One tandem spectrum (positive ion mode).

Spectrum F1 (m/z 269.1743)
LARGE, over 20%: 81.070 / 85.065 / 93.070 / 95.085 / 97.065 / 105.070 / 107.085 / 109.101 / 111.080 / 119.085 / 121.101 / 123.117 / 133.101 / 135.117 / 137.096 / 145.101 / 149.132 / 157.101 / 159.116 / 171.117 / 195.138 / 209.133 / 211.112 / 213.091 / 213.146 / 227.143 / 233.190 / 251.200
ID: Ion formula C15H25O4+; adduct and structure open. A better scan would help confirm this. Confidence 0.97. tR 9.8 min.
Peak formulas, by exact mass: 195.138 C12H19O2+ loss of C3H6O2 | 171.117 C13H15+ loss of C2H10O4 | 159.116 C12H15+ | 157.101 C12H13+ | 149.132 C11H17+ | 137.096 C9H13O+ | 135.117 C10H15+ | 123.117 C9H15+ | 121.101 C9H13+ | 119.085 C9H11+ | 111.080 C7H11O+ | 109.101 C8H13+ | 107.085 C8H11+ | 105.070 C8H9+ | 97.065 C6H9O+ | 95.085 C7H11+ | 93.070 C7H9+ | 85.065 C5H9O+ | 81.070 C6H9+
